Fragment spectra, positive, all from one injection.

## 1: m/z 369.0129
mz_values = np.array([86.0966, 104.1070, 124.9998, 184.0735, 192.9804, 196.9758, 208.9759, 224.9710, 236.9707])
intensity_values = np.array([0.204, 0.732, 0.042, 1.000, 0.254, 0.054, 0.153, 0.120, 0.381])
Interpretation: Likely inorganic or metal-containing ion. A better scan would help confirm this. Retention time: 0.4 min.

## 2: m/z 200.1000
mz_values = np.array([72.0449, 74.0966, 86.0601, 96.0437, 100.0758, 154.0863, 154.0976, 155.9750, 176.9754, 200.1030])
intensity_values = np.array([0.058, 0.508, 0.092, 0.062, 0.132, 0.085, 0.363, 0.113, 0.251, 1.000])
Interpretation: Fragments with one fitting formula: 100.0758 C5H10NO+, 86.0601 C4H8NO+, 74.0966 C4H12N+, 72.0449 C3H6NO+. Retention time: 0.5 min.

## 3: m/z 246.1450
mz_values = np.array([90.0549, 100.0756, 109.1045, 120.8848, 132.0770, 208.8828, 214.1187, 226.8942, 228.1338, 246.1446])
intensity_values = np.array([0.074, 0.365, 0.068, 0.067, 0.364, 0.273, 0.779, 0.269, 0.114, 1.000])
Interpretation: Ion C10H20N3O4+, likely [M+H]+ of C10H19N3O4; structure open. Retention time: 0.7 min.
Assigned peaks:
- m/z 246.1446 C10H20N3O4+ (precursor)
- m/z 228.1338 C10H18N3O3+ (H2O lost)
- m/z 214.1187 C9H16N3O3+ (CH4O lost)
- m/z 132.0770 C4H10N3O2+
- m/z 100.0756 C5H10NO+
- m/z 90.0549 C3H8NO2+

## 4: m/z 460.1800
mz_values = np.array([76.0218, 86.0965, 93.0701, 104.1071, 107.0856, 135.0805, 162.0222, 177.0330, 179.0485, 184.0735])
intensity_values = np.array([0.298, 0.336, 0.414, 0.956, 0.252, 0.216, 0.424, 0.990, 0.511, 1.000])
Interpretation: Formula candidates: C24H30NO6S+ (score 0.19, explains 94%). Fragments with one fitting formula: 135.0805 C9H11O+, 107.0856 C8H11+, 104.1071 C5H14NO+, 93.0701 C7H9+, 86.0965 C5H12N+. Often a marker: 104.1071 (choline); isomers are possible. Retention time: 3.0 min.

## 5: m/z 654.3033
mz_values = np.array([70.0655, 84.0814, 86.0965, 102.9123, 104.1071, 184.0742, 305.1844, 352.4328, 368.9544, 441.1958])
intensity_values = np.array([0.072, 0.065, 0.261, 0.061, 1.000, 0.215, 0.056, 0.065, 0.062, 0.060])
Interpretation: Formula candidates: C37H45NNaO8+ (score 0.23, explains 71%). Fragments with one fitting formula: 104.1071 C5H14NO+, 86.0965 C5H12N+, 84.0814 C5H10N+, 70.0655 C4H8N+. Often a marker: 104.1071 (choline); isomers are possible. Retention time: 3.3 min.

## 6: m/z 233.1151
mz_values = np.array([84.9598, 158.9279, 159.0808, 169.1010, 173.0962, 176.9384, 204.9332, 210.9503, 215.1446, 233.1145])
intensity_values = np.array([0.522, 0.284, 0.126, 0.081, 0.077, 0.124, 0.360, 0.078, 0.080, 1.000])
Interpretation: Composition C12H18NaO3+; not identified further. Another ion of the same compound would help confirm this. Retention time: 3.9 min.

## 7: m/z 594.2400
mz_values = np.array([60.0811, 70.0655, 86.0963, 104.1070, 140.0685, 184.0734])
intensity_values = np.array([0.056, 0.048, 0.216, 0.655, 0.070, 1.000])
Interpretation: Fragments with one fitting formula: 104.1070 C5H14NO+, 86.0963 C5H12N+, 60.0811 C3H10N+. Often a marker: 104.1070 (choline); isomers are possible. Retention time: 3.9 min.

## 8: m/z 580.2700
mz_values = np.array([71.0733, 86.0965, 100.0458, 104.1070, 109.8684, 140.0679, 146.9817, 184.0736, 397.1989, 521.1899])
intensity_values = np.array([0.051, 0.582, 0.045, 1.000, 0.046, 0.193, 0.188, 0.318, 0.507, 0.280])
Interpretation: Fragments with one fitting formula: 104.1070 C5H14NO+, 86.0965 C5H12N+. Often a marker: 104.1070 (choline); isomers are possible. Retention time: 4.1 min.

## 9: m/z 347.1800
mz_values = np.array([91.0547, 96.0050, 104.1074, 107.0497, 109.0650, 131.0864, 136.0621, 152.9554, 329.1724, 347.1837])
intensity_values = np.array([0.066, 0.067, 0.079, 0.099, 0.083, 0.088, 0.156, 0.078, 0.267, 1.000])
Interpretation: Fragments with one fitting formula: 136.0621 C5H6N5+, 109.0650 C7H9O+, 107.0497 C7H7O+, 104.1074 C5H14NO+, 91.0547 C7H7+. Often a marker: 136.0621 (protonated adenine), 104.1074 (choline), 91.0547 (benzyl or tropylium); isomers are possible. Retention time: 4.1 min.

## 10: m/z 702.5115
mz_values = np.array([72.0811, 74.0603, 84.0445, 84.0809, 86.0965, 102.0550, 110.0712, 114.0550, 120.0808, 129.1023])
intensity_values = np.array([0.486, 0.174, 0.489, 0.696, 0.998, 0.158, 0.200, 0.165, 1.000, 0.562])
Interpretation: Fragments with one fitting formula: 129.1023 C6H13N2O+, 120.0808 C8H10N+, 114.0550 C5H8NO2+, 110.0712 C5H8N3+, 102.0550 C4H8NO2+, 86.0965 C5H12N+, 84.0809 C5H10N+, 84.0445 C4H6NO+, 74.0603 C3H8NO+, 72.0811 C4H10N+. Often a marker: 120.0808 (phenylalanine immonium), 110.0712 (histidine immonium), 86.0965 (leucine or isoleucine immonium); isomers are possible. Retention time: 4.2 min.

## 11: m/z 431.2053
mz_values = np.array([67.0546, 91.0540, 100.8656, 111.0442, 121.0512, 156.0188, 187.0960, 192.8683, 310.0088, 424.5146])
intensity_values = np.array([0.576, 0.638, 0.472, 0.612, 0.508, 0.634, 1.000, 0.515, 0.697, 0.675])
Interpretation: Ion formula probably C22H32NaO7+. A better scan would help confirm this. Retention time: 4.3 min.
Assigned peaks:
- m/z 187.0960 C9H15O4+
- m/z 156.0188 C8H5NaO2+•
- m/z 111.0442 C6H7O2+
- m/z 91.0540 C7H7+
- m/z 67.0546 C5H7+

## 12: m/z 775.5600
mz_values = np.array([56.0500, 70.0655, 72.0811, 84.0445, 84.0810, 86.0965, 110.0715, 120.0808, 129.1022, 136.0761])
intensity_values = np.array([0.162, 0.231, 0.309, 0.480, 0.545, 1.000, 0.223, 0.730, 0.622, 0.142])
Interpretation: Fragments with one fitting formula: 136.0761 C8H10NO+, 129.1022 C6H13N2O+, 120.0808 C8H10N+, 110.0715 C5H8N3+, 86.0965 C5H12N+, 84.0810 C5H10N+, 84.0445 C4H6NO+, 72.0811 C4H10N+, 70.0655 C4H8N+, 56.0500 C3H6N+. Often a marker: 120.0808 (phenylalanine immonium), 110.0715 (histidine immonium), 86.0965 (leucine or isoleucine immonium); isomers are possible. Retention time: 4.4 min.

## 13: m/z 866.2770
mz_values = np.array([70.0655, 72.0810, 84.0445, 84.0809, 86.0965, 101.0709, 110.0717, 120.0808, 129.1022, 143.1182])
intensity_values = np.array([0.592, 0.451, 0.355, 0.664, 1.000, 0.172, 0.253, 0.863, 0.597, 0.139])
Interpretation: Fragments with one fitting formula: 143.1182 C7H15N2O+, 129.1022 C6H13N2O+, 120.0808 C8H10N+, 101.0709 C4H9N2O+, 86.0965 C5H12N+, 84.0809 C5H10N+, 84.0445 C4H6NO+, 72.0810 C4H10N+, 70.0655 C4H8N+. Often a marker: 120.0808 (phenylalanine immonium), 86.0965 (leucine or isoleucine immonium), 84.0809 (lysine or pipecolate immonium); isomers are possible. Retention time: 4.4 min.

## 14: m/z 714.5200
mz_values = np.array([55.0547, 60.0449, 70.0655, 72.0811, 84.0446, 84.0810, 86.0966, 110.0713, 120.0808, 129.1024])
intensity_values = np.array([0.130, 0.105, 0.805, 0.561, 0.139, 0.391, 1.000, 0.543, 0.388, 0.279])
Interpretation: Formula candidates: C45H68N3O4+ (score 0.14, explains 100%). Fragments with one fitting formula: 129.1024 C6H13N2O+, 120.0808 C8H10N+, 110.0713 C5H8N3+, 86.0966 C5H12N+, 84.0810 C5H10N+, 84.0446 C4H6NO+, 72.0811 C4H10N+, 70.0655 C4H8N+, 60.0449 C2H6NO+, 55.0547 C4H7+. Often a marker: 120.0808 (phenylalanine immonium), 110.0713 (histidine immonium), 84.0810 (lysine or pipecolate immonium); isomers are possible. Retention time: 4.5 min.

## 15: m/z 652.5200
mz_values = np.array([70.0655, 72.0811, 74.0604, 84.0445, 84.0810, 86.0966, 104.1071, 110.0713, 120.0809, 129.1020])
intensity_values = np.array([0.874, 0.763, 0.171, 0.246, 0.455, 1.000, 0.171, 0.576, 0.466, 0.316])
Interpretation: Fragments with one fitting formula: 120.0809 C8H10N+, 110.0713 C5H8N3+, 104.1071 C5H14NO+, 86.0966 C5H12N+, 84.0810 C5H10N+, 84.0445 C4H6NO+, 74.0604 C3H8NO+, 72.0811 C4H10N+, 70.0655 C4H8N+. Often a marker: 120.0809 (phenylalanine immonium), 110.0713 (histidine immonium), 104.1071 (choline); isomers are possible. Retention time: 4.5 min.

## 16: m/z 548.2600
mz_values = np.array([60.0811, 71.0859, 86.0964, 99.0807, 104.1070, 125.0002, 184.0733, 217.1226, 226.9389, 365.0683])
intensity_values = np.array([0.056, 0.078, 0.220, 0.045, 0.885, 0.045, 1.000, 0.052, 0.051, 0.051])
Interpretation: Formula candidates: C27H38N3O9+ (score 0.16, explains 66%). Fragments with one fitting formula: 104.1070 C5H14NO+, 86.0964 C5H12N+, 71.0859 C5H11+, 60.0811 C3H10N+. Often a marker: 104.1070 (choline); isomers are possible. Retention time: 4.5 min.

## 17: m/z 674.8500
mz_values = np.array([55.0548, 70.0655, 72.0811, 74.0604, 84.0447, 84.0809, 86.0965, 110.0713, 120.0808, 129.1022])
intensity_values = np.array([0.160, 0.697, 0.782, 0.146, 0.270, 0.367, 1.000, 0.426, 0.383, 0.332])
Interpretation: Fragments with one fitting formula: 129.1022 C6H13N2O+, 120.0808 C8H10N+, 110.0713 C5H8N3+, 86.0965 C5H12N+, 84.0809 C5H10N+, 84.0447 C4H6NO+, 74.0604 C3H8NO+, 72.0811 C4H10N+, 70.0655 C4H8N+, 55.0548 C4H7+. Often a marker: 120.0808 (phenylalanine immonium), 110.0713 (histidine immonium), 84.0809 (lysine or pipecolate immonium); isomers are possible. Retention time: 4.5 min.

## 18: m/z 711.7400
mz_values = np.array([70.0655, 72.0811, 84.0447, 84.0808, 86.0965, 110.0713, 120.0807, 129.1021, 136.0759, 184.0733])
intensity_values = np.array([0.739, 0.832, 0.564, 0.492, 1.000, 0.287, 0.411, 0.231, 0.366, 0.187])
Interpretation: Fragments with one fitting formula: 136.0759 C8H10NO+, 129.1021 C6H13N2O+, 120.0807 C8H10N+, 110.0713 C5H8N3+, 86.0965 C5H12N+, 84.0808 C5H10N+, 84.0447 C4H6NO+, 72.0811 C4H10N+, 70.0655 C4H8N+. Often a marker: 136.0759 (tyrosine immonium), 120.0807 (phenylalanine immonium), 110.0713 (histidine immonium); isomers are possible. Retention time: 4.5 min.

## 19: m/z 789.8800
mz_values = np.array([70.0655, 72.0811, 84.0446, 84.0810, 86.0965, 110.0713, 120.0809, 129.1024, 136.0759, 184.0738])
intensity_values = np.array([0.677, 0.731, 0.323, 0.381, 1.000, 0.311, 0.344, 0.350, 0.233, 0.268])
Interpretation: Fragments with one fitting formula: 136.0759 C8H10NO+, 129.1024 C6H13N2O+, 120.0809 C8H10N+, 110.0713 C5H8N3+, 86.0965 C5H12N+, 84.0810 C5H10N+, 84.0446 C4H6NO+, 72.0811 C4H10N+, 70.0655 C4H8N+. Often a marker: 136.0759 (tyrosine immonium), 120.0809 (phenylalanine immonium), 110.0713 (histidine immonium); isomers are possible. Retention time: 4.6 min.

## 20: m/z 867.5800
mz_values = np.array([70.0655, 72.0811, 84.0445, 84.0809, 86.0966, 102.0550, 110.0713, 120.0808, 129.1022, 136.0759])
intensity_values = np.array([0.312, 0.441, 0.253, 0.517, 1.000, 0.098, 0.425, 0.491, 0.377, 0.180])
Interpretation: Fragments with one fitting formula: 136.0759 C8H10NO+, 129.1022 C6H13N2O+, 120.0808 C8H10N+, 110.0713 C5H8N3+, 102.0550 C4H8NO2+, 86.0966 C5H12N+, 84.0809 C5H10N+, 84.0445 C4H6NO+, 72.0811 C4H10N+, 70.0655 C4H8N+. Often a marker: 136.0759 (tyrosine immonium), 120.0808 (phenylalanine immonium), 110.0713 (histidine immonium); isomers are possible. Retention time: 4.7 min.

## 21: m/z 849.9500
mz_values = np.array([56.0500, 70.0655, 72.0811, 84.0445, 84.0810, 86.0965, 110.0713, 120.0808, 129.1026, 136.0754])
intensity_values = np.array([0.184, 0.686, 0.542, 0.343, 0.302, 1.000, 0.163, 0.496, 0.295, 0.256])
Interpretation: Fragments with one fitting formula: 129.1026 C6H13N2O+, 120.0808 C8H10N+, 110.0713 C5H8N3+, 86.0965 C5H12N+, 84.0810 C5H10N+, 84.0445 C4H6NO+, 72.0811 C4H10N+, 70.0655 C4H8N+, 56.0500 C3H6N+. Often a marker: 120.0808 (phenylalanine immonium), 110.0713 (histidine immonium), 84.0810 (lysine or pipecolate immonium); isomers are possible. Retention time: 4.8 min.

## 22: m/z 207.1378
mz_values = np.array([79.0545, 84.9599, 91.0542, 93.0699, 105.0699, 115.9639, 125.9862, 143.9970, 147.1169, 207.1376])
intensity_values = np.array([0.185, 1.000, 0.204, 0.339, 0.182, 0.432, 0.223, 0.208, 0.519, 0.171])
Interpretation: Composition C13H19O2+; not identified further. Much of the strong signal is not assigned to this ion. Retention time: 4.9 min.

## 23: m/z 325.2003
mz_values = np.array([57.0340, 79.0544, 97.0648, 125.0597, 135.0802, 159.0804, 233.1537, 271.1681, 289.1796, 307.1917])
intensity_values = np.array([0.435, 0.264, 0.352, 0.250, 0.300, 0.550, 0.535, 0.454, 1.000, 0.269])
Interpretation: Ion formula probably C18H29O5+. The call may need more than this one scan. Retention time: 4.9 min.
Assigned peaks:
- m/z 307.1917 C18H27O4+ (H2O lost)
- m/z 289.1796 C18H25O3+ (2 H2O lost)
- m/z 233.1537 C15H21O2+ (C3H8O3 lost)
- m/z 159.0804 C11H11O+
- m/z 135.0802 C9H11O+
- m/z 125.0597 C7H9O2+
- m/z 97.0648 C6H9O+
- m/z 79.0544 C6H7+
- m/z 57.0340 C3H5O+

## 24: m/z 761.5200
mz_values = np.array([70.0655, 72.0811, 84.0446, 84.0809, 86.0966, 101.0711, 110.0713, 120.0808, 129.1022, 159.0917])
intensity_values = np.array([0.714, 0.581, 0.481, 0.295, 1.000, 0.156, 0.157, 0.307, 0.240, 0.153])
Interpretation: Fragments with one fitting formula: 159.0917 C10H11N2+, 129.1022 C6H13N2O+, 120.0808 C8H10N+, 110.0713 C5H8N3+, 101.0711 C4H9N2O+, 86.0966 C5H12N+, 84.0809 C5H10N+, 84.0446 C4H6NO+, 72.0811 C4H10N+, 70.0655 C4H8N+. Often a marker: 159.0917 (tryptophan immonium), 120.0808 (phenylalanine immonium), 110.0713 (histidine immonium); isomers are possible. Retention time: 4.9 min.

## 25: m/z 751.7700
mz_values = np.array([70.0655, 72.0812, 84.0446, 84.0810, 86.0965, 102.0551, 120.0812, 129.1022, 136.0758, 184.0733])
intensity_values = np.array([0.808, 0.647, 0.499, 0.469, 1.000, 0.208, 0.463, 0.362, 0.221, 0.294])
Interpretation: Fragments with one fitting formula: 136.0758 C8H10NO+, 129.1022 C6H13N2O+, 120.0812 C8H10N+, 102.0551 C4H8NO2+, 86.0965 C5H12N+, 84.0810 C5H10N+, 84.0446 C4H6NO+, 72.0812 C4H10N+, 70.0655 C4H8N+. Often a marker: 136.0758 (tyrosine immonium), 120.0812 (phenylalanine immonium), 84.0810 (lysine or pipecolate immonium); isomers are possible. Retention time: 5.0 min.

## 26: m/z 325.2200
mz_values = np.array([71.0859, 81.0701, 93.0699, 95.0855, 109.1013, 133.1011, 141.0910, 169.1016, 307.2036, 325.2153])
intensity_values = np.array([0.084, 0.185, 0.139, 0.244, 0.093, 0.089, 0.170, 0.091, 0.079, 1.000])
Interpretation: Formula candidates: C19H33O2S+ (score 0.57, explains 87%). Assuming C19H33O2S+: fragments: 169.1016 C13H13+, 141.0910 C8H13O2+, 133.1011 C10H13+, 109.1013 C8H13+, 95.0855 C7H11+, 93.0699 C7H9+, 81.0701 C6H9+, 71.0859 C5H11+. Retention time: 5.8 min.

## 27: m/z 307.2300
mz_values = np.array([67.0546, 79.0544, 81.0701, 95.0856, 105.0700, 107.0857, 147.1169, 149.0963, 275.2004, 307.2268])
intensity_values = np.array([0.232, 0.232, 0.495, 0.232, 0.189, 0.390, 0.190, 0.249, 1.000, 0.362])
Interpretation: Fragments with one fitting formula: 107.0857 C8H11+, 105.0700 C8H9+, 95.0856 C7H11+, 81.0701 C6H9+, 79.0544 C6H7+, 67.0546 C5H7+. Retention time: 5.9 min.

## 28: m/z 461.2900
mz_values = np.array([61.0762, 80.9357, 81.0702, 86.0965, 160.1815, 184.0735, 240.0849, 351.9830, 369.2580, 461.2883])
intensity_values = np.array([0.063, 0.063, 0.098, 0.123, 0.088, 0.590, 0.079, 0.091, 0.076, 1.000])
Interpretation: Fragments with one fitting formula: 160.1815 C8H22N3+, 86.0965 C5H12N+, 81.0702 C6H9+, 61.0762 C2H9N2+. Retention time: 6.0 min.

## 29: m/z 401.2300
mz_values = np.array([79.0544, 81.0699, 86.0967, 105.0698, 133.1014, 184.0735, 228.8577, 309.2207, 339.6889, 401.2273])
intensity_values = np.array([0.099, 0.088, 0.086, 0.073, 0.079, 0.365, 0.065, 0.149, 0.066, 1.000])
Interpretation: Fragments with one fitting formula: 133.1014 C10H13+, 105.0698 C8H9+, 86.0967 C5H12N+, 81.0699 C6H9+, 79.0544 C6H7+. Retention time: 6.1 min.

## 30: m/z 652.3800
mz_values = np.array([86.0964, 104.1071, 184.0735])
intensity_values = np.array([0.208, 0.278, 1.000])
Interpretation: Ion formula probably C31H59NO11P+. Retention time: 6.1 min.
Assigned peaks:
- m/z 184.0735 C5H15NO4P+
- m/z 104.1071 C5H14NO+
- m/z 86.0964 C5H12N+

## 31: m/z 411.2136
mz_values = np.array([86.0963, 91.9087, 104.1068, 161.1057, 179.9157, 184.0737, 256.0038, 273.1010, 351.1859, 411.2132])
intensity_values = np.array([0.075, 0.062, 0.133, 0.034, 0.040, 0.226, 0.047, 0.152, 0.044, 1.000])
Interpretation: Fragments with one fitting formula: 104.1068 C5H14NO+, 86.0963 C5H12N+. Often a marker: 104.1068 (choline); isomers are possible. Retention time: 6.4 min.

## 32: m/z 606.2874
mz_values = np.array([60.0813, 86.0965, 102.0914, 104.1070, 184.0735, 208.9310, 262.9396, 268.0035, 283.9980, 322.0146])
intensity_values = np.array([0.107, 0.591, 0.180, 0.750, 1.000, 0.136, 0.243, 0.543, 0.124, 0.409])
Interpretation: Fragments with one fitting formula: 104.1070 C5H14NO+, 102.0914 C5H12NO+, 86.0965 C5H12N+, 60.0813 C3H10N+. Often a marker: 104.1070 (choline); isomers are possible. Retention time: 6.9 min.

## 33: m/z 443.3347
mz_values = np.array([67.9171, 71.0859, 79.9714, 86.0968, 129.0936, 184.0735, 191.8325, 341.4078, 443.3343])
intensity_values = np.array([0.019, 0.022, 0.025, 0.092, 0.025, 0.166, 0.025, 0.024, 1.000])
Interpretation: Fragments with one fitting formula: 86.0968 C5H12N+, 71.0859 C5H11+. Retention time: 7.4 min.

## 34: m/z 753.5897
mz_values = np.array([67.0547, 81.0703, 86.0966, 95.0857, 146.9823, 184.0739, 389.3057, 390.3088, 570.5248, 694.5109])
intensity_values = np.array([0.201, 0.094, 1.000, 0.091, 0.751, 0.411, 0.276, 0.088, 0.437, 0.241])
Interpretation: Composition C41H83N2NaO6P+; not identified further. A better scan would help confirm this. Retention time: 7.9 min.
Assigned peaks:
- m/z 146.9823 C2H5NaO4P+
- m/z 95.0857 C7H11+
- m/z 86.0966 C5H12N+
- m/z 81.0703 C6H9+
- m/z 67.0547 C5H7+

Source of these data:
Organism: Mus musculus
MS platform: Q Exactive
Preparation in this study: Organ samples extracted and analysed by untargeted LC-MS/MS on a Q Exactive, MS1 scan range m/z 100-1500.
Sample: sex: female; material: heart
Dataset: ABX 3D Mouse Plates 22-28
